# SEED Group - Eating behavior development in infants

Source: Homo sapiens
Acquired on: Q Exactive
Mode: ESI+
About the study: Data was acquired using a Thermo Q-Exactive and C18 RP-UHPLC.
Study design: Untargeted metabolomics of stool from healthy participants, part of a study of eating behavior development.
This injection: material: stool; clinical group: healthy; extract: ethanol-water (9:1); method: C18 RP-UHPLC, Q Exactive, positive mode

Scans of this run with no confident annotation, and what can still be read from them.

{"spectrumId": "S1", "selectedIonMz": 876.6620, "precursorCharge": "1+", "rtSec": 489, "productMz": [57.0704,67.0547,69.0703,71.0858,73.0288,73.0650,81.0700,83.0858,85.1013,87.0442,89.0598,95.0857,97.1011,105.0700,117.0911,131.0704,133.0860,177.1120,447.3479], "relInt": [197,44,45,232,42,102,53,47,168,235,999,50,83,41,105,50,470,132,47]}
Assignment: [M+NH4]+ of C44H90O15; a weak lead is CCCCCCCCCCCCCCCCOCCOCCOCCOCCOCCOCCOCCOCCOCCOCCOCCOCCOCCOCCO or something close to it. Class: Organooxygen compounds. Estimated probability 0.59.
Annotated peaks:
57.0704: C4H9+
67.0547: C5H7+
69.0703: C5H9+
71.0858: C5H11+
73.0288: C3H5O2+
73.0650: C4H9O+
81.0700: C6H9+
83.0858: C6H11+
85.1013: C6H13+
87.0442: C4H7O2+
89.0598: C4H9O2+
95.0857: C7H11+
97.1011: C7H13+
105.0700: C8H9+
117.0911: C6H13O2+
131.0704: C6H11O3+
177.1120: C8H17O4+
447.3479: C28H47O4+
Possible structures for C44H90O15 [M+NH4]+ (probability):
CCCCCCCCCCCCCCCCOCCOCCOCCOCCOCCOCCOCCOCCOCCOCCOCCOCCOCCOCCO: 59%
other: 41%

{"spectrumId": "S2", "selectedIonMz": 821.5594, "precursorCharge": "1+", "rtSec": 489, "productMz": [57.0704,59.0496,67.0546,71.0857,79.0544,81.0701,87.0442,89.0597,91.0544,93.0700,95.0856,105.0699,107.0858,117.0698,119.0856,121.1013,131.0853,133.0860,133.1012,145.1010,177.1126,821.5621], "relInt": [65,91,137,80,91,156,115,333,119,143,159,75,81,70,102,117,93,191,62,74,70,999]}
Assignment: Likely formula C41H82O14 ([M+Na]+, ion C41H82NaO14+). Another ion of the same compound would help confirm this. Estimated probability 0.71.
Annotated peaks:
57.0704: C4H9+
59.0496: C3H7O+
67.0546: C5H7+
71.0857: C5H11+
79.0544: C6H7+
81.0701: C6H9+
87.0442: C4H7O2+
89.0597: C4H9O2+
91.0544: C7H7+
93.0700: C7H9+
95.0856: C7H11+
105.0699: C8H9+
107.0858: C8H11+
117.0698: C9H9+
119.0856: C9H11+
121.1013: C9H13+
131.0853: C10H11+
145.1010: C11H13+
177.1126: C8H17O4+
821.5621: precursor

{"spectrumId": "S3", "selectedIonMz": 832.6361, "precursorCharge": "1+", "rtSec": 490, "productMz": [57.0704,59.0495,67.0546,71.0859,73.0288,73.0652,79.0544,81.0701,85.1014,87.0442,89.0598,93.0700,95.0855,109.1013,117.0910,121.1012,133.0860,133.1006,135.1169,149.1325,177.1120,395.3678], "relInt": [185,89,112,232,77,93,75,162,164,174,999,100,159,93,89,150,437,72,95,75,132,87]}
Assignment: Tentative composition C42H90NO14+. This scan alone may not settle the call. Estimated probability 0.66.
Annotated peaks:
57.0704: C4H9+
59.0495: C3H7O+
67.0546: C5H7+
71.0859: C5H11+
73.0288: C3H5O2+
73.0652: C4H9O+
79.0544: C6H7+
81.0701: C6H9+
85.1014: C6H13+
87.0442: C4H7O2+
89.0598: C4H9O2+
93.0700: C7H9+
95.0855: C7H11+
109.1013: C8H13+
117.0910: C6H13O2+
121.1012: C9H13+
135.1169: C10H15+
149.1325: C11H17+
177.1120: C8H17O4+
395.3678: C29H47+
Possible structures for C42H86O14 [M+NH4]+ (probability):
CCCCCCCCCCCCCCCCOCCOCCOCCOCCOCCOCCOCCOCCOCCOCCOCCOCCOCCO: 30%
other: 70%

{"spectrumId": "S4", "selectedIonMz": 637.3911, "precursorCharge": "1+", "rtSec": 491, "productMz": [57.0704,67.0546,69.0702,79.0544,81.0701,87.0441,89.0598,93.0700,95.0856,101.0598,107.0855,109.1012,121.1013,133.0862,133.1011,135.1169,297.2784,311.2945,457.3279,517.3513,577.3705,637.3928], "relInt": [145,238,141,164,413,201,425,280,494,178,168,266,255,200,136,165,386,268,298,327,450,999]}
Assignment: Tentative composition C33H58NaO10+. Estimated probability 0.52.
Annotated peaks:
57.0704: C4H9+
67.0546: C5H7+
69.0702: C5H9+
79.0544: C6H7+
81.0701: C6H9+
87.0441: C4H7O2+
89.0598: C4H9O2+
93.0700: C7H9+
95.0856: C7H11+
101.0598: C5H9O2+
107.0855: C8H11+
109.1012: C8H13+
121.1013: C9H13+
135.1169: C10H15+
297.2784: C19H37O2+
311.2945: C20H39O2+
457.3279: C27H46NaO4+
577.3705: C31H54NaO8+
637.3928: precursor

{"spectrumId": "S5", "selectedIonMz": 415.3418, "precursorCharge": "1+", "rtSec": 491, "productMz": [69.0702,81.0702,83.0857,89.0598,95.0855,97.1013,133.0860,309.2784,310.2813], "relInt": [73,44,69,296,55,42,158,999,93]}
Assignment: [M+H]+ of C24H46O5; a weak lead is 2-[2-(2-hydroxyethoxy)ethoxy]ethyl (Z)-octadec-9-enoate, CCCCCCCCC=CCCCCCCCC(=O)OCCOCCOCCO or something close to it. Class: Fatty Acyls. Estimated probability 0.57.
Annotated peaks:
69.0702: C5H9+
81.0702: C6H9+
83.0857: C6H11+
95.0855: C7H11+
97.1013: C7H13+
309.2784: C20H37O2+
Possible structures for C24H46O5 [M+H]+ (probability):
2-[2-(2-hydroxyethoxy)ethoxy]ethyl (Z)-octadec-9-enoate, CCCCCCCCC=CCCCCCCCC(=O)OCCOCCOCCO: 57%
other: 43%

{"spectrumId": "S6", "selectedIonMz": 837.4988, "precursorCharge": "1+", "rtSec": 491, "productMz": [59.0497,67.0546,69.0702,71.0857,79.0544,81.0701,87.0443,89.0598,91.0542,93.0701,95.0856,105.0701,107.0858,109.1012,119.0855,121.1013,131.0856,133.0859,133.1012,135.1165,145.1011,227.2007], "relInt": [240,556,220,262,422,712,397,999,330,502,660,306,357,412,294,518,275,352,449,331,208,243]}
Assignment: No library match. No confident formula. Small ions: 145.1011 C11H13+, 135.1165 C10H15+, 131.0856 C10H11+, 121.1013 C9H13+, 119.0855 C9H11+, 109.1012 C8H13+, 107.0858 C8H11+, 105.0701 C8H9+, 95.0856 C7H11+, 93.0701 C7H9+, 91.0542 C7H7+, 89.0598 C4H9O2+, 87.0443 C4H7O2+, 81.0701 C6H9+, 79.0544 C6H7+, 71.0857 C5H11+, 69.0702 C5H9+, 67.0546 C5H7+, 59.0497 C3H7O+. Commonly read as 91.0542 (benzyl or tropylium), 89.0598 (polyethylene glycol unit), though other structures fit.

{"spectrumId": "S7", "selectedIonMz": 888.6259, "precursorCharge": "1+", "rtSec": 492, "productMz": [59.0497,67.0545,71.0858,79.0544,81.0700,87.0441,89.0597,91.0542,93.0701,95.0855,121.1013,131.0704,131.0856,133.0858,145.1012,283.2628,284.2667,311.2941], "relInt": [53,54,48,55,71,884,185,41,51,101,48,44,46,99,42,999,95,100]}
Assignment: [M+NH4]+ of C44H86O16; a weak lead is CCCCCCCCCCCCCCCCCC(=O)OCCOCCOCCOCCOCCOCCOCCOCCOCCOCCOCCOCCOCC(=O)O or something close to it. This scan alone may not settle the call. Estimated probability 0.50.
Annotated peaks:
59.0497: C3H7O+
67.0545: C5H7+
71.0858: C5H11+
79.0544: C6H7+
81.0700: C6H9+
87.0441: C4H7O2+
89.0597: C4H9O2+
91.0542: C7H7+
93.0701: C7H9+
95.0855: C7H11+
121.1013: C9H13+
131.0704: C6H11O3+
131.0856: C10H11+
145.1012: C11H13+
283.2628: C18H35O2+
311.2941: C20H39O2+
Possible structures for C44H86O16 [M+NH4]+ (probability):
CCCCCCCCCCCCCCCCCC(=O)OCCOCCOCCOCCOCCOCCOCCOCCOCCOCCOCCOCCOCC(=O)O: 50%
other: 50%

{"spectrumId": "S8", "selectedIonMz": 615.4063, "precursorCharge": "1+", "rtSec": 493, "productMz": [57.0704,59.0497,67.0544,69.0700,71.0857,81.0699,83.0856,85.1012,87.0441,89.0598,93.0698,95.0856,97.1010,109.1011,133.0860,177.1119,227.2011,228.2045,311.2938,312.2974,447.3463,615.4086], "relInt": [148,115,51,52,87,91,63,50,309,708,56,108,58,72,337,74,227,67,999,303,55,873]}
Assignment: Tentative composition C31H60NaO10+. Estimated probability 0.78.
Annotated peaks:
57.0704: C4H9+
59.0497: C3H7O+
67.0544: C5H7+
69.0700: C5H9+
71.0857: C5H11+
81.0699: C6H9+
83.0856: C6H11+
85.1012: C6H13+
87.0441: C4H7O2+
89.0598: C4H9O2+
93.0698: C7H9+
95.0856: C7H11+
97.1010: C7H13+
109.1011: C8H13+
177.1119: C8H17O4+
227.2011: C14H27O2+
311.2938: C20H39O2+
615.4086: precursor

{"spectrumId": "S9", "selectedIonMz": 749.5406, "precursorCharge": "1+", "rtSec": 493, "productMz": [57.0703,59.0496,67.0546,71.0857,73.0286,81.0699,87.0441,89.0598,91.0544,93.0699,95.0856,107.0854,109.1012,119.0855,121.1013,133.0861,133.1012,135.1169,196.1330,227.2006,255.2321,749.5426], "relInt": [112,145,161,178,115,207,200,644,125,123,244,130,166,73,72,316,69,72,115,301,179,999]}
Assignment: [M+Na]+ of C38H78O12; a weak lead is CCCCCCCCCCCCCCCCOCCOCCOCCOCCOCCOCCOCCOCCOCCOCCOCCO or something close to it. Another ion of the same compound would help confirm this. Estimated probability 0.51.
Annotated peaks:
57.0703: C4H9+
59.0496: C3H7O+
67.0546: C5H7+
71.0857: C5H11+
73.0286: C3H5O2+
81.0699: C6H9+
87.0441: C4H7O2+
89.0598: C4H9O2+
91.0544: C7H7+
93.0699: C7H9+
95.0856: C7H11+
107.0854: C8H11+
109.1012: C8H13+
119.0855: C9H11+
121.1013: C9H13+
135.1169: C10H15+
227.2006: C14H27O2+
255.2321: C16H31O2+
749.5426: precursor

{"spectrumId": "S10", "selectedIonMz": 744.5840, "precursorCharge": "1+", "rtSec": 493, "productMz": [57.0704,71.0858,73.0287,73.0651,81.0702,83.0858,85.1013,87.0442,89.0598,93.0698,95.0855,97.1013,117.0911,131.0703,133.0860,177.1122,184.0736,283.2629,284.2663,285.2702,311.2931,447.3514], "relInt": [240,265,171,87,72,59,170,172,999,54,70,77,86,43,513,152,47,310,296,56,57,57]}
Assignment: [M+NH4]+ of C38H78O12; probably CCCCCCCCCCCCCCCCOCCOCCOCCOCCOCCOCCOCCOCCOCCOCCOCCO or a near isomer. Estimated probability 0.73.
Annotated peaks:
57.0704: C4H9+
71.0858: C5H11+
73.0287: C3H5O2+
73.0651: C4H9O+
81.0702: C6H9+
83.0858: C6H11+
85.1013: C6H13+
87.0442: C4H7O2+
89.0598: C4H9O2+
93.0698: C7H9+
95.0855: C7H11+
97.1013: C7H13+
117.0911: C6H13O2+
131.0703: C6H11O3+
177.1122: C8H17O4+
283.2629: C18H35O2+
311.2931: C20H39O2+
Possible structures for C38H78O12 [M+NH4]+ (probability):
CCCCCCCCCCCCCCCCOCCOCCOCCOCCOCCOCCOCCOCCOCCOCCOCCO: 73%
other: 27%

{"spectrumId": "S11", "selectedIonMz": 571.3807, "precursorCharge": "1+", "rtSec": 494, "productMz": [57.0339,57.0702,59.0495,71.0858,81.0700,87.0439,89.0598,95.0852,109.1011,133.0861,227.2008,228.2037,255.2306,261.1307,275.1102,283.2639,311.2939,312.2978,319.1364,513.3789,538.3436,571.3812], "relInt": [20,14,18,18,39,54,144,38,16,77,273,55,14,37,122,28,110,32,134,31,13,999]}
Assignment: Tentative composition C29H56NaO9+. Estimated probability 0.63.
Annotated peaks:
57.0339: C3H5O+
57.0702: C4H9+
59.0495: C3H7O+
71.0858: C5H11+
81.0700: C6H9+
87.0439: C4H7O2+
89.0598: C4H9O2+
95.0852: C7H11+
109.1011: C8H13+
227.2008: C14H27O2+
255.2306: C16H31O2+
261.1307: C10H22NaO6+
275.1102: C10H20NaO7+
283.2639: C18H35O2+
311.2939: C20H39O2+
319.1364: C12H24NaO8+
571.3812: precursor

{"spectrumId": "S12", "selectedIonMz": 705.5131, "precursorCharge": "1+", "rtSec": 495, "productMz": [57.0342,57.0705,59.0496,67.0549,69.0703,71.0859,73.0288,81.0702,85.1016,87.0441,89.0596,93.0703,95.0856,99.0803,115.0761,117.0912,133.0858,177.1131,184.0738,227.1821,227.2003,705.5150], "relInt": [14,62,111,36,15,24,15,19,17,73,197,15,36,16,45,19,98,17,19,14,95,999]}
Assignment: Tentative composition C36H74NaO11+. Another ion of the same compound would help confirm this. Estimated probability 0.64.
Annotated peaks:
57.0342: C3H5O+
57.0705: C4H9+
59.0496: C3H7O+
67.0549: C5H7+
69.0703: C5H9+
71.0859: C5H11+
73.0288: C3H5O2+
81.0702: C6H9+
85.1016: C6H13+
87.0441: C4H7O2+
89.0596: C4H9O2+
93.0703: C7H9+
95.0856: C7H11+
99.0803: C6H11O+
115.0761: C6H11O2+
117.0912: C6H13O2+
177.1131: C8H17O4+
227.2003: C14H27O2+
705.5150: precursor

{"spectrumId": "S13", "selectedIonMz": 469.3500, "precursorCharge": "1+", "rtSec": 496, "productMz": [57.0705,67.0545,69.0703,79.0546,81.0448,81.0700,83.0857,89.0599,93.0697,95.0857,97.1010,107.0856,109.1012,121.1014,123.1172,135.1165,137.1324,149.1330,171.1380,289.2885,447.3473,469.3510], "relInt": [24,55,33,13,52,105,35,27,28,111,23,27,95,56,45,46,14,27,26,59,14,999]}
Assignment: Tentative composition C27H49O6+.
Annotated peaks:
57.0705: C4H9+
67.0545: C5H7+
69.0703: C5H9+
79.0546: C6H7+
81.0700: C6H9+
83.0857: C6H11+
93.0697: C7H9+
95.0857: C7H11+
97.1010: C7H13+
107.0856: C8H11+
109.1012: C8H13+
121.1014: C9H13+
123.1172: C9H15+
135.1165: C10H15+
137.1324: C10H17+
149.1330: C11H17+
171.1380: C10H19O2+
289.2885: C21H37+
469.3510: precursor

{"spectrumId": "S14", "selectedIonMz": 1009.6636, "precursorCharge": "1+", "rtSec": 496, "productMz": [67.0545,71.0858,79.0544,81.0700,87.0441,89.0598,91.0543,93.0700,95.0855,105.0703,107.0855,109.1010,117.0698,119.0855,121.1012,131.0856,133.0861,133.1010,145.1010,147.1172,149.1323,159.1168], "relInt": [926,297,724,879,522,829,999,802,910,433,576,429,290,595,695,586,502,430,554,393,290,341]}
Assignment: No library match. No confident formula. Small ions: 159.1168 C12H15+, 149.1323 C11H17+, 147.1172 C11H15+, 145.1010 C11H13+, 131.0856 C10H11+, 121.1012 C9H13+, 119.0855 C9H11+, 117.0698 C9H9+, 109.1010 C8H13+, 107.0855 C8H11+, 105.0703 C8H9+, 95.0855 C7H11+, 93.0700 C7H9+, 91.0543 C7H7+, 89.0598 C4H9O2+, 87.0441 C4H7O2+, 81.0700 C6H9+, 79.0544 C6H7+, 71.0858 C5H11+, 67.0545 C5H7+. Commonly read as 91.0543 (benzyl or tropylium), 89.0598 (polyethylene glycol unit), though other structures fit.

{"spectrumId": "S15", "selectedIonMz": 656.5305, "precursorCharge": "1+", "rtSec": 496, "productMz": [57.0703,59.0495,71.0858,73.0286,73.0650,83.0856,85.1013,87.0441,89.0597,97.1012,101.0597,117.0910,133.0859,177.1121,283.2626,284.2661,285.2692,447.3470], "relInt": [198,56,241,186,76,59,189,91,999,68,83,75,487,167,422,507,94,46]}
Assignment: [M+NH4]+ of C34H70O10; a weak lead is CCCCCCCCCCCCCCCCOCCOCCOCCOCCOCCOCCOCCOCCOCCO or something close to it. Class: Organooxygen compounds. Estimated probability 0.51.
Annotated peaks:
57.0703: C4H9+
59.0495: C3H7O+
71.0858: C5H11+
73.0286: C3H5O2+
73.0650: C4H9O+
83.0856: C6H11+
85.1013: C6H13+
87.0441: C4H7O2+
97.1012: C7H13+
101.0597: C5H9O2+
117.0910: C6H13O2+
283.2626: C18H35O2+
Possible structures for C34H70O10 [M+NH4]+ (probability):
CCCCCCCCCCCCCCCCOCCOCCOCCOCCOCCOCCOCCOCCOCCO: 36%
other: 64%
